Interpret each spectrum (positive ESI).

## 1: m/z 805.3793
mass=216.0847;height=4 C7H12N4O4+•
mass=222.1123;height=11 C12H16NO3+
mass=258.1096;height=8 C10H16N3O5+
mass=260.1283;height=6 C15H18NO3+
mass=289.1334;height=11 C19H17N2O+
mass=349.1537;height=6 C21H21N2O3+
mass=355.1424;height=5 C20H21NO5+•
mass=434.2205;height=5 C26H30N2O4+•
mass=467.2156;height=7
mass=476.2311;height=13 C28H32N2O5+•
mass=527.2378;height=18 C28H35N2O8+
mass=536.2502;height=6
mass=564.2472;height=10
mass=624.2678;height=35
mass=713.3315;height=14
mass=745.3612;height=16 C44H49N4O7+
mass=773.3531;height=25 C45H49N4O8+
mass=805.3774;height=100 C46H53N4O9+ precursor
Assignment: Best ion formula, uncertain: C46H53N4O9+. This scan alone may not settle the call. RT = 413 s

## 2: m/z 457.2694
mass=144.0809;height=28 C10H10N+
mass=208.0969;height=18 C11H14NO3+
mass=227.0949;height=8
mass=229.0965;height=30 C13H13N2O2+
mass=235.0861;height=15 C15H11N2O+
mass=235.1221;height=7 C16H15N2+
mass=263.1170;height=10
mass=275.1526;height=10
mass=279.1492;height=11 C18H19N2O+
mass=281.1281;height=22 C17H17N2O2+
mass=291.1499;height=9
mass=295.1420;height=7
mass=319.1451;height=17
mass=351.1703;height=49
mass=365.2225;height=13 C23H29N2O2+
mass=383.1978;height=28 C22H27N2O4+
mass=425.2432;height=100 C25H33N2O4+
mass=457.2692;height=11 C26H37N2O5+ precursor
Assignment: C26H37N2O5+; most likely C26H36N2O5 as [M+H]+. No structure assigned. RT = 404 s

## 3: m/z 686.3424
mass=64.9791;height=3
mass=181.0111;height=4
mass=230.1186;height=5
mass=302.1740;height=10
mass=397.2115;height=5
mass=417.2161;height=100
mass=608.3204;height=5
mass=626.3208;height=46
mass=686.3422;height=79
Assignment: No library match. Formula candidates: C35H54NNaO9P+ (100% of fragment height). Mass differences fit C2H4O2 to 626.3208. RT = 420 s

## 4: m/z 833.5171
mass=67.0548;height=7 C5H7+
mass=71.0859;height=6 C5H11+
mass=79.0544;height=6 C6H7+
mass=81.0702;height=11 C6H9+
mass=83.0856;height=7 C6H11+
mass=93.0707;height=6 C7H9+
mass=95.0857;height=7 C7H11+
mass=109.1009;height=11 C8H13+
mass=168.9463;height=6
mass=173.1325;height=5 C13H17+
mass=204.8181;height=5
mass=327.2117;height=5 C25H27+
mass=335.6696;height=12
mass=396.0962;height=5
mass=437.8615;height=5
mass=470.0496;height=5
mass=573.4865;height=100 C37H65O4+
mass=746.2490;height=8
Assignment: Best ion formula, uncertain: C43H78O13P+. RT = 407 s

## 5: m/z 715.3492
mass=59.0591;height=2
mass=79.9748;height=2
mass=161.0401;height=3
mass=198.0908;height=11 C13H12NO+
mass=226.0858;height=10 C14H12NO2+
mass=244.0956;height=8
mass=258.1120;height=100 C15H16NO3+
mass=299.1365;height=3
mass=305.2606;height=3
mass=335.6735;height=6
mass=365.1849;height=26 C22H25N2O3+
mass=458.2456;height=16
mass=697.2451;height=3
mass=715.3468;height=50 C43H47N4O6+ precursor
Assignment: C43H47N4O6+; most likely C43H46N4O6 as [M+H]+. No structure assigned. RT = 403 s

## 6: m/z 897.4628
mass=87.0715;height=2
mass=122.0964;height=2 C8H12N+
mass=144.0806;height=3 C10H10N+
mass=167.0699;height=3 C9H11O3+
mass=194.0809;height=3 C10H12NO3+
mass=222.1118;height=10 C12H16NO3+
mass=248.9778;height=2
mass=294.1486;height=3
mass=353.2227;height=3
mass=411.8762;height=2
mass=413.2448;height=14
mass=424.1982;height=3
mass=494.2432;height=3
mass=554.2633;height=3
mass=568.3187;height=4
mass=628.3377;height=43
mass=837.4409;height=24 C47H58N8NaO5+
mass=897.4625;height=100 C49H62N8NaO7+ precursor
Assignment: Best ion formula, uncertain: C49H62N8NaO7+. RT = 416 s

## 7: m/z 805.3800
mass=167.0697;height=6 C9H11O3+
mass=194.0806;height=6 C10H12NO3+
mass=222.1124;height=8 C12H16NO3+
mass=258.1116;height=14
mass=260.1271;height=11
mass=289.1352;height=7
mass=349.1554;height=9 C21H21N2O3+
mass=448.2433;height=7 C23H34N3O6+
mass=467.2154;height=9
mass=476.2319;height=19 C31H30N3O2+
mass=504.2267;height=32
mass=527.2316;height=7
mass=536.2557;height=27 C33H34N3O4+
mass=624.2675;height=11
mass=713.3271;height=6
mass=745.3597;height=26 C44H49N4O7+
mass=773.3513;height=10 C45H49N4O8+
mass=805.3807;height=100 C46H53N4O9+ precursor
Assignment: C46H53N4O9+; most likely C46H52N4O9 as [M+H]+. No structure assigned. RT = 407 s

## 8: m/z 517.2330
mass=139.0386;height=2
mass=413.1847;height=7 C26H25N2O3+
mass=445.2118;height=3
mass=447.1893;height=7
mass=457.2113;height=18 C28H29N2O4+
mass=467.1960;height=12 C29H27N2O4+
mass=485.2062;height=100 C29H29N2O5+
mass=517.2321;height=5 C30H33N2O6+ precursor
Assignment: Best ion formula, uncertain: C30H33N2O6+. RT = 409 s

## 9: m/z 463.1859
mass=93.0702;height=10 C7H9+
mass=127.0387;height=2
mass=146.0598;height=3
mass=153.0417;height=5
mass=154.0496;height=100 C7H8NO3+
mass=158.0600;height=3
mass=160.0753;height=3
mass=165.0908;height=8 C10H13O2+
mass=214.0863;height=2
mass=218.0810;height=6 C12H12NO3+
mass=228.1016;height=2
mass=246.1122;height=4
mass=281.0920;height=4
mass=294.1472;height=3
mass=298.0943;height=3
mass=299.1021;height=11 C16H15N2O4+
mass=445.1762;height=3
mass=463.1854;height=37 C26H27N2O6+ precursor
Assignment: C26H27N2O6+; most likely C26H26N2O6 as [M+H]+. No structure assigned. RT = 418 s

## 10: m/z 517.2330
mass=139.0387;height=5 C7H7O3+
mass=335.6525;height=5
mass=335.6905;height=3
mass=413.1859;height=5 C26H25N2O3+
mass=415.1628;height=2
mass=445.2136;height=2
mass=447.1898;height=6 C26H27N2O5+
mass=457.2112;height=13 C28H29N2O4+
mass=467.1936;height=19
mass=485.2061;height=100 C29H29N2O5+
mass=517.2300;height=6 C30H33N2O6+ precursor
Assignment: Best ion formula, uncertain: C30H33N2O6+. RT = 408 s

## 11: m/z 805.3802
mass=66.8822;height=4
mass=174.0920;height=4 C11H12NO+
mass=210.0359;height=4 C4H8N3O7+
mass=222.1119;height=14 C12H16NO3+
mass=258.1129;height=9 C15H16NO3+
mass=260.1282;height=9 C15H18NO3+
mass=289.1332;height=8 C19H17N2O+
mass=321.1589;height=7 C20H21N2O2+
mass=476.2332;height=12 C31H30N3O2+
mass=504.2284;height=35 C32H30N3O3+
mass=536.2498;height=26
mass=710.6424;height=5
mass=713.3329;height=6 C43H45N4O6+
mass=743.7197;height=5
mass=745.3604;height=24 C44H49N4O7+
mass=773.3589;height=8 C45H49N4O8+
mass=805.3790;height=100 C46H53N4O9+ precursor
Assignment: C46H53N4O9+; most likely C46H52N4O9 as [M+H]+. No structure assigned. RT = 407 s

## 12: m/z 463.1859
mass=93.0702;height=7 C7H9+
mass=146.0598;height=3
mass=153.0419;height=5
mass=154.0496;height=100 C7H8NO3+
mass=158.0597;height=3
mass=160.0755;height=3
mass=165.0908;height=7 C10H13O2+
mass=166.0496;height=2
mass=218.0807;height=7 C12H12NO3+
mass=246.1114;height=4
mass=281.0914;height=4 C16H13N2O3+
mass=294.1473;height=2
mass=298.0945;height=4
mass=299.1019;height=13 C16H15N2O4+
mass=351.1692;height=2
mass=431.1587;height=3
mass=445.1752;height=2
mass=463.1855;height=36 C26H27N2O6+ precursor
Assignment: C26H27N2O6+; most likely C26H26N2O6 as [M+H]+. No structure assigned. RT = 419 s

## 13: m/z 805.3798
mass=222.1118;height=11 C12H16NO3+
mass=228.1020;height=5 C14H14NO2+
mass=258.1117;height=8 C15H16NO3+
mass=260.1277;height=11 C15H18NO3+
mass=263.1173;height=6 C17H15N2O+
mass=289.1328;height=8 C19H17N2O+
mass=349.1523;height=6
mass=476.2323;height=19 C31H30N3O2+
mass=504.2265;height=12
mass=527.2376;height=18 C28H35N2O8+
mass=536.2547;height=8 C33H34N3O4+
mass=564.2482;height=8 C34H34N3O5+
mass=624.2707;height=47 C36H38N3O7+
mass=713.3317;height=15
mass=745.3578;height=16 C44H49N4O7+
mass=773.3527;height=27 C45H49N4O8+
mass=774.3593;height=7 C45H50N4O8+•
mass=805.3789;height=100 C46H53N4O9+ precursor
Assignment: Best ion formula, uncertain: C46H53N4O9+. This scan alone may not settle the call. RT = 411 s

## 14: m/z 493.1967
mass=109.1018;height=4 C8H13+
mass=124.0761;height=8 C7H10NO+
mass=155.0102;height=7
mass=184.0764;height=5 C12H10NO+
mass=208.0966;height=5 C11H14NO3+
mass=248.1082;height=7 C17H14NO+
mass=262.1226;height=10 C18H16NO+
mass=268.0970;height=4 C16H14NO3+
mass=286.1082;height=4 C16H16NO4+
mass=290.1165;height=9 C19H16NO2+
mass=294.1462;height=5 C16H22O5+•
mass=320.1130;height=6 C16H18NO6+
mass=322.1431;height=11 C20H20NO3+
mass=339.2880;height=22
mass=447.1932;height=5 C26H27N2O5+
mass=451.1884;height=7 C25H27N2O6+
mass=475.2823;height=5
mass=493.1970;height=100 C27H29N2O7+ precursor
Assignment: Best ion formula, uncertain: C27H29N2O7+. RT = 406 s

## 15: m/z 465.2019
mass=93.0702;height=14 C7H9+
mass=130.0649;height=6 C9H8N+
mass=144.0805;height=100 C10H10N+
mass=165.0907;height=21 C10H13O2+
mass=172.0601;height=8 C7H10NO4+
mass=228.1016;height=9 C14H14NO2+
mass=242.0804;height=5 C14H12NO3+
mass=248.1430;height=3
mass=254.0806;height=8 C15H12NO3+
mass=271.1070;height=24 C15H15N2O3+
mass=272.0910;height=47 C15H14NO4+
mass=294.1480;height=4
mass=301.1177;height=26 C16H17N2O4+
mass=308.1638;height=21 C20H22NO2+
mass=311.2581;height=4
mass=435.1913;height=7 C25H27N2O5+
mass=447.1904;height=4
mass=465.2011;height=64 C26H29N2O6+ precursor
Assignment: C26H29N2O6+; most likely C26H28N2O6 as [M+H]+. No structure assigned. RT = 402 s

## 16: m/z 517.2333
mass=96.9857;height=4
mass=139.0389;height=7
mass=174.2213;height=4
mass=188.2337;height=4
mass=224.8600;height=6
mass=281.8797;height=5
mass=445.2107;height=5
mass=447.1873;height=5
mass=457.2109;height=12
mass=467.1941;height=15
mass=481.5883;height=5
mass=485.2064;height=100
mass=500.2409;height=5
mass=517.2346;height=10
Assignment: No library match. No formula scored well. Mass differences fit CH4O to 485.2064, C2H4O2 to 457.2109. RT = 404 s

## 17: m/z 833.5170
mass=67.0548;height=4 C5H7+
mass=71.0860;height=6 C5H11+
mass=81.0703;height=8 C6H9+
mass=95.0858;height=12 C7H11+
mass=107.0860;height=4 C8H11+
mass=109.1014;height=10 C8H13+
mass=117.0702;height=5 C9H9+
mass=121.1014;height=5 C9H13+
mass=135.1166;height=5 C10H15+
mass=147.1164;height=4 C11H15+
mass=239.2359;height=6 C16H31O+
mass=262.0568;height=4
mass=313.2733;height=11 C19H37O3+
mass=376.1242;height=4
mass=573.4864;height=100 C37H65O4+
mass=589.4790;height=5
mass=608.2667;height=5
mass=687.3621;height=5
Assignment: Best ion formula, uncertain: C43H78O13P+. RT = 411 s

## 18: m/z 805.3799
mass=174.0905;height=6 C9H10N4+•
mass=222.1117;height=12
mass=258.1118;height=8 C15H16NO3+
mass=260.1277;height=6 C15H18NO3+
mass=289.1319;height=6 C16H19NO4+•
mass=307.1432;height=10 C19H19N2O2+
mass=317.1273;height=4 C20H17N2O2+
mass=321.1584;height=22 C20H21N2O2+
mass=349.1536;height=4 C21H21N2O3+
mass=361.1539;height=8 C22H21N2O3+
mass=448.2402;height=4
mass=476.2333;height=16 C31H30N3O2+
mass=481.2343;height=4 C27H33N2O6+
mass=504.2293;height=9 C32H30N3O3+
mass=536.2532;height=14 C33H34N3O4+
mass=713.3356;height=9 C43H45N4O6+
mass=745.3583;height=34 C44H49N4O7+
mass=805.3786;height=100 C46H53N4O9+ precursor
Assignment: C46H53N4O9+; most likely C46H52N4O9 as [M+H]+. No structure assigned. This scan alone may not settle the call. RT = 405 s

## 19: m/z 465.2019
mass=83.0860;height=4
mass=93.0702;height=16 C7H9+
mass=130.0651;height=9 C9H8N+
mass=144.0805;height=100 C10H10N+
mass=155.0100;height=8
mass=165.0907;height=21 C10H13O2+
mass=172.0597;height=9 C7H10NO4+
mass=228.1011;height=12 C14H14NO2+
mass=242.0812;height=5 C14H12NO3+
mass=254.0798;height=9
mass=271.1068;height=25 C15H15N2O3+
mass=272.0910;height=49 C15H14NO4+
mass=294.1480;height=5 C19H20NO2+
mass=301.1178;height=29 C16H17N2O4+
mass=308.1631;height=22 C17H24O5+•
mass=311.2576;height=18
mass=435.1897;height=8 C25H27N2O5+
mass=465.2012;height=70 C26H29N2O6+ precursor
Assignment: C26H29N2O6+; most likely C26H28N2O6 as [M+H]+. No structure assigned. RT = 403 s

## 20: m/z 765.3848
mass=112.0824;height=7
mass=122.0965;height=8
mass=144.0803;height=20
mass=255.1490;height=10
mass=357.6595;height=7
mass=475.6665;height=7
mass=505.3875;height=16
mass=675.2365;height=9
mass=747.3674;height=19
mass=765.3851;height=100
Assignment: Best ion formula, uncertain: C44H53N4O8+. This scan alone may not settle the call. RT = 401 s

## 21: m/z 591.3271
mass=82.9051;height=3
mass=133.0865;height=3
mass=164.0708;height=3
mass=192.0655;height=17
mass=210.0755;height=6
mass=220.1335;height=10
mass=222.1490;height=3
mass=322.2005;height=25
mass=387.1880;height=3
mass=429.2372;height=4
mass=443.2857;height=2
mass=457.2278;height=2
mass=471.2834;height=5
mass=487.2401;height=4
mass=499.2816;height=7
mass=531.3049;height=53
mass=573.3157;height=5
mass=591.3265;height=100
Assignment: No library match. No formula scored well. Mass differences fit H2O to 573.3157, C2H4O2 to 531.3049. Small ions: 133.0865 C6H13O3+. RT = 409 s

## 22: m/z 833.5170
mass=63.0383;height=4
mass=69.0707;height=5 C5H9+
mass=81.0702;height=8 C6H9+
mass=82.9130;height=7
mass=83.0862;height=4
mass=95.0857;height=11 C7H11+
mass=109.1011;height=9 C8H13+
mass=121.1013;height=7 C9H13+
mass=313.2727;height=5 C19H37O3+
mass=335.6620;height=11
mass=335.7231;height=5
mass=424.0375;height=5
mass=573.4865;height=100 C37H65O4+
mass=746.2150;height=5
Assignment: Best ion formula, uncertain: C43H78O13P+. RT = 405 s

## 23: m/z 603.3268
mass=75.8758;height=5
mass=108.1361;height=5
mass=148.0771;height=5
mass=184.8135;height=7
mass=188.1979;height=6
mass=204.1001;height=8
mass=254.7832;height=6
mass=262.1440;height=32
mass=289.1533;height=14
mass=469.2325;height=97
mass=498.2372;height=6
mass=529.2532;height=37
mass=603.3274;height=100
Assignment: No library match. Formula candidates: C32H47N2O9+ (68% of fragment height). RT = 413 s

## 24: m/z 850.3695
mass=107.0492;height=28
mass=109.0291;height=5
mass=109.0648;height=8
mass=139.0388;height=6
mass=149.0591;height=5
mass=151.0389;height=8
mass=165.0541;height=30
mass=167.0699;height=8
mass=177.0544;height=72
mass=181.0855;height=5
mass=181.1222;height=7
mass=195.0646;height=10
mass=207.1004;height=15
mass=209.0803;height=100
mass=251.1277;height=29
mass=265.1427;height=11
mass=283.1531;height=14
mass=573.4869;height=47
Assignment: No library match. No formula scored well. Small ions: 109.0291 C6H5O2+, 107.0492 C7H7O+. RT = 415 s

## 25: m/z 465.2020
mass=93.0701;height=14 C7H9+
mass=130.0651;height=9 C9H8N+
mass=144.0805;height=100 C10H10N+
mass=155.0099;height=4
mass=165.0907;height=21 C10H13O2+
mass=172.0596;height=8
mass=228.1018;height=9 C14H14NO2+
mass=242.0799;height=4
mass=254.0799;height=9
mass=271.1072;height=24 C15H15N2O3+
mass=272.0910;height=48 C15H14NO4+
mass=294.1479;height=4 C19H20NO2+
mass=301.1176;height=23 C16H17N2O4+
mass=308.1636;height=21 C20H22NO2+
mass=311.2577;height=11
mass=435.1921;height=6 C25H27N2O5+
mass=447.1887;height=5
mass=465.2004;height=62 C26H29N2O6+ precursor
Assignment: C26H29N2O6+; most likely C26H28N2O6 as [M+H]+. No structure assigned. RT = 401 s

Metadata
Source: Catharanthus roseus
Instrument: Orbitrap Fusion
Setting: botanical garden, adult live plants
Material: leaf
Study: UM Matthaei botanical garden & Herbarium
